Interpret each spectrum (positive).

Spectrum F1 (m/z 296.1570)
61.8880:4 61.9581:3 62.9917:3 70.0657:5[C4H8N+] 72.0811:5[C4H10N+] 74.0605:5[C3H8NO+] 84.0444:5[C4H6NO+] 84.0811:18[C5H10N+] 84.9599:5 86.0966:49[C5H12N+] 114.0352:4 120.0809:21[C8H10N+] 129.1026:6[C6H13N2O+] 134.0814:15[C5H12NO3+] 136.0621:32 136.0761:36[C8H10NO+] 162.0411:18 191.1183:5[C11H15N2O+] 204.9339:7 230.8867:4 232.9281:35 250.9386:27 296.1578:100[C12H23N3NaO4+ precursor]
Identity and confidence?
Likely formula C12H23N3O4 ([M+Na]+, ion C12H23N3NaO4+). Class: Carboxylic acids and derivatives. Another ion of the same compound would help confirm this. tR 117 s.

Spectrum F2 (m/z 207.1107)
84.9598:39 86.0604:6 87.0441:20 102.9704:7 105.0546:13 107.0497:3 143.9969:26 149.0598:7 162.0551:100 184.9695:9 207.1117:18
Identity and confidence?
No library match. Formula: undetermined. By mass alone: 87.0441 C4H7O2+, 86.0604 C4H8NO+. tR 101 s.

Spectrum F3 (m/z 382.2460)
70.0655:22[C4H8N+] 72.0811:19[C4H10N+] 84.0446:4[C4H6NO+] 84.0810:17[C5H10N+] 86.0966:58[C5H12N+] 110.0714:100[C5H8N3+] 120.0810:17[C8H10N+] 129.1020:13[C6H13N2O+] 130.0866:6[C6H12NO2+] 136.0758:16[C8H10NO+] 138.0665:4 156.0768:8[C6H10N3O2+] 157.1344:4 166.0616:30[C7H8N3O2+] 173.1288:8[C8H17N2O2+] 178.1342:19[C10H16N3+] 180.1026:4 223.1084:15[C11H15N2O3+] 223.1556:29[C11H19N4O+] 234.1239:30[C12H16N3O2+] 251.1508:66[C12H19N4O2+] 269.1608:35[C12H21N4O3+] 275.0721:14 293.0831:7 305.0845:8 323.0941:34 341.1053:28 382.2439:15[C18H32N5O4+ precursor]
What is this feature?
Tentatively CCC(C)C(N)C(=O)NC(Cc1cnc[nH]1)C(=O)NC(CC(C)C)C(=O)O or a related isomer (C18H31N5O4, [M+H]+). Class: Polypeptides. tR 139 s.

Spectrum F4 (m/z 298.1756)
70.0656:7[C4H8N+] 82.0652:6[C5H8N+] 84.0446:6[C4H6NO+] 84.0810:19[C5H10N+] 86.0967:6[C5H12N+] 87.0441:4[C4H7O2+] 110.0713:8[C5H8N3+] 116.0709:6[C5H10NO2+] 118.0864:4[C5H12NO2+] 121.0648:4[C8H9O+] 128.0706:4[C6H10NO2+] 130.0501:5[C5H8NO3+] 130.0864:6[C6H12NO2+] 136.0619:32 136.0757:8[C8H10NO+] 137.0459:15 142.0861:4[C7H12NO2+] 151.0624:5[C8H9NO2+•] 152.0566:5 152.0705:4[C8H10NO2+] 154.0864:4[C8H12NO2+] 162.0765:8[C6H12NO4+] 169.0978:4[C8H13N2O2+] 184.0621:5 185.0921:4[C8H13N2O3+] 253.1548:49[C13H21N2O3+] 254.1588:4 298.1757:100[C14H24N3O4+ precursor]
Identity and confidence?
Tentative composition C14H24N3O4+. tR 20 s.

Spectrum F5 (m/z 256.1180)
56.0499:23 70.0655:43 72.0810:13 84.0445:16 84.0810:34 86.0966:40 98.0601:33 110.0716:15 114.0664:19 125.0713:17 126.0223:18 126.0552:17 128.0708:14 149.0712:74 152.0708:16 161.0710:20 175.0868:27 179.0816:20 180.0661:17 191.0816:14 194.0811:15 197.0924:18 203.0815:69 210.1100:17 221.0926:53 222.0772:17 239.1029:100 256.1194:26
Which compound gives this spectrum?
Composition C12H18NO5+; not identified further. Another ion of the same compound would help confirm this. Much of the strong signal is not assigned to this ion. tR 28 s.

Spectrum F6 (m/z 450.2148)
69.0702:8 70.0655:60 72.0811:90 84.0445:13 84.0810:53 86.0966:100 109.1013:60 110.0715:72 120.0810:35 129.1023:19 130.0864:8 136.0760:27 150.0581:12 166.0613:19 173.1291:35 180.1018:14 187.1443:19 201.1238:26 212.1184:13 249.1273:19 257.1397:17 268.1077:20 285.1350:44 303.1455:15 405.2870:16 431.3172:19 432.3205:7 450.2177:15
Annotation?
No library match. Formula: undetermined. By mass alone: 136.0760 C8H10NO+, 130.0864 C6H12NO2+, 120.0810 C8H10N+, 109.1013 C8H13+, 86.0966 C5H12N+, 84.0810 C5H10N+, 84.0445 C4H6NO+, 72.0811 C4H10N+, 70.0655 C4H8N+, 69.0702 C5H9+. tR 165 s.

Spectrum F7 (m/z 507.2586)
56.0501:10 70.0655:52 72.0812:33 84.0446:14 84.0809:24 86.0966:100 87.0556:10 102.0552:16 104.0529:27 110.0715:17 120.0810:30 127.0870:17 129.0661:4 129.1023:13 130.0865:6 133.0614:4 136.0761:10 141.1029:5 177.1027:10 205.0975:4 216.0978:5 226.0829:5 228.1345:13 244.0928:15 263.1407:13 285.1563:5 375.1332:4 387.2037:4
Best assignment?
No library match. Formula: undetermined. By mass alone: 141.1029 C7H13N2O+, 136.0761 C8H10NO+, 130.0865 C6H12NO2+, 127.0870 C6H11N2O+, 120.0810 C8H10N+, 102.0552 C4H8NO2+, 87.0556 C3H7N2O+, 86.0966 C5H12N+, 84.0809 C5H10N+, 84.0446 C4H6NO+, 72.0812 C4H10N+, 70.0655 C4H8N+, 56.0501 C3H6N+. tR 146 s.

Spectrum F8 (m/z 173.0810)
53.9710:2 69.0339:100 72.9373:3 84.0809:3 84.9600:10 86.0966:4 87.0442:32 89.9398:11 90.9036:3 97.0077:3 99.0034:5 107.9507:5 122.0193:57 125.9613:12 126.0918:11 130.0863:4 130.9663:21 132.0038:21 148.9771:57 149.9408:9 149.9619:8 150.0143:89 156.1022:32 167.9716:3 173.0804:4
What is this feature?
Composition C8H13O4+; not identified further. A better scan would help confirm this. Much of the strong signal is not assigned to this ion. tR 103 s.
